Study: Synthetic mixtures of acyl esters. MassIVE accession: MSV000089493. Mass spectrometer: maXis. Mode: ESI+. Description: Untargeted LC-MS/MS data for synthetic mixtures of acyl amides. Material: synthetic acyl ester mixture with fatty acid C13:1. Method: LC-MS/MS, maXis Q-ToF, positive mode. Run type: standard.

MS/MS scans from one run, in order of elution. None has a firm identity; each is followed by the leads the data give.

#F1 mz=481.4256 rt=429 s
Mid-size peaks (5–25 %): [149.1322 [C11H17+],153.1277 [C10H17O+],157.1213 [C9H17O2+],178.1681,196.1764,213.1859,214.1873,269.2461 [C17H33O2+]]
Big peaks (> 25 %): [177.1633 [C13H21+],195.1734 [C13H23O+]]
Identity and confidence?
Likely formula C30H56O4 ([M+H]+, ion C30H57O4+). (p = 0.97).
Ranked candidates for C30H56O4 [M+H]+: CCCCCCC=CCCCCCCCCC(=O)OC(CCCCCCCCCC)CC(=O)O: 0.13; CCCC=CCCCCCCCC(=O)OC(CCCCCCCCCCCCCC)CC(=O)O (in silico): 0.07; not listed: 0.80

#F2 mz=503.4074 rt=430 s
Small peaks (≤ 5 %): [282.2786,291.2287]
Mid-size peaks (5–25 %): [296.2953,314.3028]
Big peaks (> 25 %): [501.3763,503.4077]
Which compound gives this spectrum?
Tentative composition C30H56NaO4+. A better scan would help confirm this.

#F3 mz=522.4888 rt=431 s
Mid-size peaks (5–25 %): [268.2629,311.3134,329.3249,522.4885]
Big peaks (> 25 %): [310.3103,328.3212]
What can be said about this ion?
Ranked ion formulas (unconfirmed): C33H64NO3+ (score 0.81, explains 59%). The first would be C33H63NO3 as [M+H]+. Under C33H64NO3+: main product ions: 328.3212 C20H42NO2+, 310.3103 C20H40NO+, 268.2629 C17H34NO+.

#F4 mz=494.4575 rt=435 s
Mid-size peaks (5–25 %): [283.2823,300.2892 [C18H38NO2+ (loss of C13H22O)]]
Big peaks (> 25 %): [282.2793 [C18H36NO+]]
Annotation?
Likely formula C31H59NO3 ([M+H]+, ion C31H60NO3+). A better scan would help confirm this. (p = 0.80)

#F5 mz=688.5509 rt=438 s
Mid-size peaks (5–25 %): [149.1325 [C11H17+],161.1315 [C12H17+],175.1473 [C13H19+],181.1219 [C11H17O2+],189.1629 [C14H21+],195.1375 [C12H19O2+],201.1644,215.1781 [C16H23+],229.1953 [C17H25+],243.2106 [C18H27+],249.1837 [C16H25O2+],275.2002 [C18H27O2+],321.2585,339.2673 [C24H35O+],358.2824]
Big peaks (> 25 %): [357.2781 [C24H37O2+],399.3257 [C27H43O2+],400.3284]
Annotation?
Tentative composition C42H74NO6+. (p = 0.68)

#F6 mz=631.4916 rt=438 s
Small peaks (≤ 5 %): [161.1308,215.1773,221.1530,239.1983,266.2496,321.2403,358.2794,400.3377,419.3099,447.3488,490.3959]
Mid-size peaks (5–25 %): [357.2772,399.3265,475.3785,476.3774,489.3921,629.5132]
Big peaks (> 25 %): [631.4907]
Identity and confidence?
Tentative composition C37H68NaO6+. This ion alone may not settle the call.

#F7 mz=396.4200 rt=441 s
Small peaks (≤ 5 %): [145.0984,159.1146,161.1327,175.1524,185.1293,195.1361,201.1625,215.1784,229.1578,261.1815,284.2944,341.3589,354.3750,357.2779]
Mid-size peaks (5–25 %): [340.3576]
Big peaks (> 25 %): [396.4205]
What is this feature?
Tentative composition C26H54NO+.

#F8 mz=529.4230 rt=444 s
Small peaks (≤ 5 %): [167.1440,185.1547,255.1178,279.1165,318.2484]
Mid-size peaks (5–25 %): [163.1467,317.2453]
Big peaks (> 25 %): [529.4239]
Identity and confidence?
Ion formula C32H58NaO4+; adduct and structure open. This ion alone may not settle the call.

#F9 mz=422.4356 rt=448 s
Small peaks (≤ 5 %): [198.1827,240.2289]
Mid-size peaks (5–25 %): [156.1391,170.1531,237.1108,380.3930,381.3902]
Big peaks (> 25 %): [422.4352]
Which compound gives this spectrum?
Ion formula C28H56NO+; adduct and structure open. A better scan would help confirm this.

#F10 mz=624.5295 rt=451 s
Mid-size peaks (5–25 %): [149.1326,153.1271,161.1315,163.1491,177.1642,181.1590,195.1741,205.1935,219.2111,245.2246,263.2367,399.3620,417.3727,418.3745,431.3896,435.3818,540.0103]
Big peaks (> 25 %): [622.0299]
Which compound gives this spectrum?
Small ions: 153.1271 C10H17O+, 149.1326 C11H17+.

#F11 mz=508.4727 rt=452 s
Mid-size peaks (5–25 %): [297.2981,314.3050 [C19H40NO2+ (loss of C13H22O)]]
Big peaks (> 25 %): [296.2942 [C19H38NO+]]
Best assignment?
Tentative composition C32H62NO3+. (p = 0.53)

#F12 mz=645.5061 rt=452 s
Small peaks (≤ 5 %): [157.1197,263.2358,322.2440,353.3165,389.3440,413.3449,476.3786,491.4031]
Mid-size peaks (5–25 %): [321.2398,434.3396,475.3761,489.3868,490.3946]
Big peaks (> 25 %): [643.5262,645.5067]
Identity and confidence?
Tentative composition C38H70NaO6+. A better scan would help confirm this.

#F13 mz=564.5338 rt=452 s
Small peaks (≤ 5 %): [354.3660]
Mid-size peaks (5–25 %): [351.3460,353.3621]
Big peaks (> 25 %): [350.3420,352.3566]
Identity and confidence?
Ranked ion formulas (unconfirmed): C36H70NO3+ (score 0.30, explains 51%).

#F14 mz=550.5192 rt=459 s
Mid-size peaks (5–25 %): [339.3452,356.3534,357.3545]
Big peaks (> 25 %): [338.3417 [C22H44NO+]]
Annotation?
Tentative composition C35H68NO3+. A better scan would help confirm this. (p = 0.70)

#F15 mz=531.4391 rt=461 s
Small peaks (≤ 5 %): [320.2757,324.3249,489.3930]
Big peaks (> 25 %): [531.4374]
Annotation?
Tentative composition C32H60NaO4+. A better scan would help confirm this.

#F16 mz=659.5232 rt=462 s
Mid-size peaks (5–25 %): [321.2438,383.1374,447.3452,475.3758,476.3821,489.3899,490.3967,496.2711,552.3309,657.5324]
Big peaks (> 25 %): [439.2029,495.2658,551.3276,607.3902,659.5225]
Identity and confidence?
Tentative composition C39H72NaO6+. A better scan would help confirm this. Some main peaks are unassigned, so the spectrum may be mixed.

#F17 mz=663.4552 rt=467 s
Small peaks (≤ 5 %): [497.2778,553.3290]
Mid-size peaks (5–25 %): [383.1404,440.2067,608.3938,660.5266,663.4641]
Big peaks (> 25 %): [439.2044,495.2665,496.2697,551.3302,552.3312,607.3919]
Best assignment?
Ion formula C42H64O4P+; adduct and structure open.

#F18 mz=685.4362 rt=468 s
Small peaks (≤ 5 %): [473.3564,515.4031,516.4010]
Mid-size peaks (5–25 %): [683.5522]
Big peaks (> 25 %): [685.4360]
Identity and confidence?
Ion formula C42H63NaO4P+; adduct and structure open. This ion alone may not settle the call.

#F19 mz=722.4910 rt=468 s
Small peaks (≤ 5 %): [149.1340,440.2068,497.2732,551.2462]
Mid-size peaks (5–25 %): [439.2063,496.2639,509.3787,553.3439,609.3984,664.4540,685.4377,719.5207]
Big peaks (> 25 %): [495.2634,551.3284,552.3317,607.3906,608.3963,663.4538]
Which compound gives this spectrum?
Ranked ion formulas (unconfirmed): C44H69NO5P+ (score 0.15, explains 54%).

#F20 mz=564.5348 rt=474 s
Mid-size peaks (5–25 %): [353.3608,371.3727,561.3983,562.3998,564.5353 [precursor]]
Big peaks (> 25 %): [352.3571 [C23H46NO+],370.3666 [C23H48NO2+ (loss of C13H22O)]]
What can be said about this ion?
Tentative composition C36H70NO3+. (p = 0.68)

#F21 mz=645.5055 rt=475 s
Small peaks (≤ 5 %): [235.1628,321.2384 [C18H34NaO3+],377.2677 [C23H37O4+],391.2802 [C22H40NaO4+],392.2852,434.3352,435.3384,447.3455 [C28H47O4+ (loss of C10H23NaO2)],448.3481,475.3746 [C28H52NaO4+ (loss of C10H18O2)],489.3927 [C31H53O4+ (loss of C7H17NaO2)],490.3924,503.4092 [C32H55O4+ (loss of C6H15NaO2)],603.4554]
Mid-size peaks (5–25 %): [433.3282 [C25H46NaO4+]]
Big peaks (> 25 %): [645.5060 [precursor]]
Annotation?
Tentative composition C38H70NaO6+. A better scan would help confirm this. (p = 0.52)

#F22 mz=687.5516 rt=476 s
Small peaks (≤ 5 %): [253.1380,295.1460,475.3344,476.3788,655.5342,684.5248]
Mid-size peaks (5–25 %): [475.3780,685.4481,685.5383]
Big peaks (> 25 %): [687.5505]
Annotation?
Tentative composition C41H76NaO6+. A better scan would help confirm this.

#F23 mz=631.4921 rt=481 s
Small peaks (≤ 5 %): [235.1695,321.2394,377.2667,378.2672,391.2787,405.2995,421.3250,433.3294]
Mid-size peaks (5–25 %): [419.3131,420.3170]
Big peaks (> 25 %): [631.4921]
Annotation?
Tentative composition C39H67O6+. A better scan would help confirm this.

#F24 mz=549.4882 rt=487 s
Mid-size peaks (5–25 %): [149.1321 [C11H17+],151.1116 [C10H15O+],151.1468 [C11H19+],163.1477 [C12H19+],165.1275 [C11H17O+],167.1426 [C11H19O+],175.1492,179.1434 [C12H19O+],179.1778,189.1631 [C14H21+],246.2290,264.2406,339.3462]
Big peaks (> 25 %): [147.1158 [C11H15+],161.1322 [C12H17+],245.2265 [C18H29+],263.2370 [C18H31O+],338.3421]
Which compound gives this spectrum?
Ion formula C35H65O4+; adduct and structure open. (p = 0.99)

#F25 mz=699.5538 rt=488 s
Small peaks (≤ 5 %): [303.2255,485.3603 [C29H50NaO4+],697.5412]
Mid-size peaks (5–25 %): [487.3766 [C31H51O4+],488.3787,489.3929 [C31H53O4+],515.4077,516.4092]
Big peaks (> 25 %): [699.5545 [precursor]]
Identity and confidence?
Tentative composition C42H76NaO6+.
